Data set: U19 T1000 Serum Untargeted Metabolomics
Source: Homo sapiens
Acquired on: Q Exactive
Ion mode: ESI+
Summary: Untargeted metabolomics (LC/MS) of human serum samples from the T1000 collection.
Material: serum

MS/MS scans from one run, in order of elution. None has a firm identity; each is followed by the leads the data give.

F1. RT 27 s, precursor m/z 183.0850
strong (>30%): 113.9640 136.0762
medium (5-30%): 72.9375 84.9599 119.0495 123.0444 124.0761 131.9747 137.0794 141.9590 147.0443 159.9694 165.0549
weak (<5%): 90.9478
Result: The ion is C9H12NO3+. What was isolated is the M+1 isotope of that ion.

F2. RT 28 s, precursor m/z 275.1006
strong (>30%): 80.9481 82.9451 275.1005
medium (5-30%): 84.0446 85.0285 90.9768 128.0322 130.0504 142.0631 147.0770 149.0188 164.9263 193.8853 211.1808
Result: The ion is C12H16N2NaO4+. This ion alone may not settle the call. Some main peaks are unassigned, so the spectrum may be mixed.

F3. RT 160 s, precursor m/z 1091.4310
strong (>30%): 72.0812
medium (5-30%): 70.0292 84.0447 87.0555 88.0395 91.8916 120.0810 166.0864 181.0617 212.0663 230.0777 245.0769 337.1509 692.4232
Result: Fragments with one fitting formula: 120.0810 C8H10N+, 88.0395 C3H6NO2+, 87.0555 C3H7N2O+, 84.0447 C4H6NO+, 72.0812 C4H10N+, 70.0292 C3H4NO+. No confident formula. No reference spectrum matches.

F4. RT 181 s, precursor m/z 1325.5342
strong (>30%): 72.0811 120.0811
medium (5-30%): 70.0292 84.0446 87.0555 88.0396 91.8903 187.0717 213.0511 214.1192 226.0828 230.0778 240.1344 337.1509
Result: Fragments with one fitting formula: 120.0811 C8H10N+, 88.0396 C3H6NO2+, 87.0555 C3H7N2O+, 84.0446 C4H6NO+, 72.0811 C4H10N+, 70.0292 C3H4NO+. No confident formula. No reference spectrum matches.

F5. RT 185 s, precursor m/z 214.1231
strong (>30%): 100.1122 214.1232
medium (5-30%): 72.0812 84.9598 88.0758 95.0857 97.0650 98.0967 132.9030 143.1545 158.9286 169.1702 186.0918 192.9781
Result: The ion is C14H16NO+.

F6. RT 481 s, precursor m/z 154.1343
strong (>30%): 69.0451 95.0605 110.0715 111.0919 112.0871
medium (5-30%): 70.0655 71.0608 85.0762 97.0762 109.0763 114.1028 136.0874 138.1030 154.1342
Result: Likely formula C8H15N3 ([M+H]+, ion C8H16N3+).
Annotated peaks: 69.0451: C3H5N2+ (loss of C5H11N) | 70.0655: C4H8N+ (loss of C4H8N2) | 71.0608: C3H7N2+ (loss of C5H9N) | 85.0762: C4H9N2+ (loss of C4H7N) | 95.0605: C5H7N2+ (loss of C3H9N) | 97.0762: C5H9N2+ (loss of C3H7N) | 109.0763: C6H9N2+ (loss of C2H7N) | 110.0715: C5H8N3+ (loss of C3H8) | 111.0919: C6H11N2+ (loss of C2H5N) | 112.0871: C5H10N3+ (loss of C3H6) | 114.1028: C5H12N3+ (loss of C3H4) | 138.1030: C7H12N3+ (loss of CH4) | 154.1342: C8H16N3+ (precursor)
